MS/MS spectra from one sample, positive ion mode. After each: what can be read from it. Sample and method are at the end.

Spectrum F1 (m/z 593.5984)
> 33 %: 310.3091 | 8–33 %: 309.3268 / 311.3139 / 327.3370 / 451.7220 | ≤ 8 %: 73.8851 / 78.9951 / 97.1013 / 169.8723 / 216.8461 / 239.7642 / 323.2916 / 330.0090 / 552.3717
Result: Tentative composition C38H77N2O2+. This spectrum alone may not be enough to confirm it. RT = 3.0 min.
Possible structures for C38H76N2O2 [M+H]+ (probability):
- 0.30 CCCCCCCCCCCCCCCCCC(=O)NCCNC(=O)CCCCCCCCCCCCCCCCC
- 0.70 none of these
Annotated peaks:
- 327.3370: C20H43N2O+
- 310.3091: C20H40NO+
- 309.3268: C20H41N2+
- 97.1013: C7H13+

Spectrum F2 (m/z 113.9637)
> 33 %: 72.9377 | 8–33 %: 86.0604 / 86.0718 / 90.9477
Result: Probably not a sample metabolite as such: iron adduct ion, FeC2H4NO+. A better scan would help confirm this. RT = 3.0 min

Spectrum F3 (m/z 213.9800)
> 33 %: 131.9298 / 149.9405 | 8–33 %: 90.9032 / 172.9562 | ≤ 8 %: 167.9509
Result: Likely inorganic or metal-containing ion. RT = 3.1 min

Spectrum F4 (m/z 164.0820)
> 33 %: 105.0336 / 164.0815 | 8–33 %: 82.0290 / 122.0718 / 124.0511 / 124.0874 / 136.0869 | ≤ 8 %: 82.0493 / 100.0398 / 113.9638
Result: Ion C8H10N3O+, likely [M+H]+ of C8H9N3O; structure open. RT = 3.1 min.
Possible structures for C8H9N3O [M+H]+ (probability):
- 0.27 N-(diaminomethylidene)benzamide, NC(N)=NC(=O)c1ccccc1
- 0.04 2,5-dimethyl-1H-pyrazolo[1,5-a]pyrimidin-7-one, Cc1cc(=O)n2[nH]c(C)cc2n1
- 0.69 none of these
Annotated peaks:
- 164.0815: C8H10N3O+ (precursor)
- 136.0869: C7H10N3+
- 124.0511: C5H6N3O+
- 122.0718: C6H8N3+
- 105.0336: C7H5O+
- 82.0290: C4H4NO+

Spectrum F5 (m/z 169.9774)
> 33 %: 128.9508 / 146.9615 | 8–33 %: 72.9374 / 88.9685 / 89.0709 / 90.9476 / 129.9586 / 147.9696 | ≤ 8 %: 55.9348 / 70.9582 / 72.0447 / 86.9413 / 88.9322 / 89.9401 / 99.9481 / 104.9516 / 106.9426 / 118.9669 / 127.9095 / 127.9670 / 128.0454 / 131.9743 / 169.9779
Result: Likely inorganic or metal-containing ion. RT = 3.1 min

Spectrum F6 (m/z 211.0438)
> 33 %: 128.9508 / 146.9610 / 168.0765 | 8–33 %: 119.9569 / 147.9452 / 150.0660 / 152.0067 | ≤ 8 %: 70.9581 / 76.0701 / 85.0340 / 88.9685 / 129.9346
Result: Likely inorganic or metal-containing ion. RT = 3.1 min

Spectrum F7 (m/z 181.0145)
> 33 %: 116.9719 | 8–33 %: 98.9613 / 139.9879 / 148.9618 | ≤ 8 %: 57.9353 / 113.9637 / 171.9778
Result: Likely inorganic or metal-containing ion. RT = 3.1 min

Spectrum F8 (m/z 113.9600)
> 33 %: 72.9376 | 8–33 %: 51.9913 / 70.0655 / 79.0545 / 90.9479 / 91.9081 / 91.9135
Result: Likely inorganic or metal-containing ion. RT = 3.2 min

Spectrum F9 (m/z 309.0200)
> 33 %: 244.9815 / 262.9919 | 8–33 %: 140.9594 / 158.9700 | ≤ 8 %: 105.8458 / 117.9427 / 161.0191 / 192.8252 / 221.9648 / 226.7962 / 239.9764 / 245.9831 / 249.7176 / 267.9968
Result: Likely inorganic or metal-containing ion. RT = 3.2 min

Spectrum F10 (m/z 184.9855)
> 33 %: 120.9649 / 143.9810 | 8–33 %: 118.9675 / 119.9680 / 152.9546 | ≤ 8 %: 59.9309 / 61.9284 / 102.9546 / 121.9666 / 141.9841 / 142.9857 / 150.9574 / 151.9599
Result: Likely inorganic or metal-containing ion. RT = 3.2 min

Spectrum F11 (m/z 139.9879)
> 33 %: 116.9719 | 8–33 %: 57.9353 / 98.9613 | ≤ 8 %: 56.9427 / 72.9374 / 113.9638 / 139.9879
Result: Likely inorganic or metal-containing ion. RT = 3.3 min

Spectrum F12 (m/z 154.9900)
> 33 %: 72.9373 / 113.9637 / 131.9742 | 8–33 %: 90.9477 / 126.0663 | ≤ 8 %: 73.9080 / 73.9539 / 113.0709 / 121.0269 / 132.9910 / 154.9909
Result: Likely inorganic or metal-containing ion. RT = 3.3 min

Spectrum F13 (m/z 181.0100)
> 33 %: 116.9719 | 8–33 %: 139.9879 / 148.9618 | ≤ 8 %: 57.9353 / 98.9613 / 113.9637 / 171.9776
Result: Likely inorganic or metal-containing ion. RT = 3.3 min

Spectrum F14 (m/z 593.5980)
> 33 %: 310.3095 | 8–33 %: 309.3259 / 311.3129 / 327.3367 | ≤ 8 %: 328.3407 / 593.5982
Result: [M+H]+ of C38H76N2O2; a weak lead is CCCCCCCCCCCCCCCCCC(=O)NCCNC(=O)CCCCCCCCCCCCCCCCC or something close to it. RT = 3.3 min.
Possible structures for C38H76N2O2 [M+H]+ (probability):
- 0.44 CCCCCCCCCCCCCCCCCC(=O)NCCNC(=O)CCCCCCCCCCCCCCCCC
- 0.56 none of these
Annotated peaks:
- 593.5982: C38H77N2O2+ (precursor)
- 327.3367: C20H43N2O+
- 310.3095: C20H40NO+
- 309.3259: C20H41N2+

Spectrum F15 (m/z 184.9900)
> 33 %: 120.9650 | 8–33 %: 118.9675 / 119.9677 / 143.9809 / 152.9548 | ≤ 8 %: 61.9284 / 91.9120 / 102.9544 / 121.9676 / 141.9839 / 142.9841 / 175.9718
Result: Likely inorganic or metal-containing ion. RT = 3.4 min

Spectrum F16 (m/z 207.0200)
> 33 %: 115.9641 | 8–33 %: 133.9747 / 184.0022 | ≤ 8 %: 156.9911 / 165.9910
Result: Likely inorganic or metal-containing ion. A better scan would help confirm this. RT = 3.4 min

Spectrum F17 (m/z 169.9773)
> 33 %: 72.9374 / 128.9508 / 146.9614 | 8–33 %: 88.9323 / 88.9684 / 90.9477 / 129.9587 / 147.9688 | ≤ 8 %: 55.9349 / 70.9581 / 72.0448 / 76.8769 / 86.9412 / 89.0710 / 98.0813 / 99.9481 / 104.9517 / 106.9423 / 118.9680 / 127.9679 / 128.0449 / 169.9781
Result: Likely inorganic or metal-containing ion. RT = 3.5 min

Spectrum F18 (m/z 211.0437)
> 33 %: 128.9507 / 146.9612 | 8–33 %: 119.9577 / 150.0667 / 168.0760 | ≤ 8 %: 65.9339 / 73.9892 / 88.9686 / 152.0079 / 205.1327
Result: Likely inorganic or metal-containing ion. RT = 3.5 min

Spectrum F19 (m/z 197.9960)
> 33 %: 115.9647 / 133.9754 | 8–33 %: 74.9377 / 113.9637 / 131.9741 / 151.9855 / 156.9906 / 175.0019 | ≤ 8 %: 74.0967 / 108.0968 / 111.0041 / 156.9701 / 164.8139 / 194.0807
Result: Likely inorganic or metal-containing ion. RT = 3.5 min

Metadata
MS platform: Q Exactive
Study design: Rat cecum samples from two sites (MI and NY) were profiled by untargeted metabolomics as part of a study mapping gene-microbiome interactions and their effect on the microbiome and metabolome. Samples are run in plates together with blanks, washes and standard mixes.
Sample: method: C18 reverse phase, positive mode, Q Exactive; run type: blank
Dataset: CMI - SEED - Cecum Metabolomics
Tags: rat, cecum, SEED, CMI
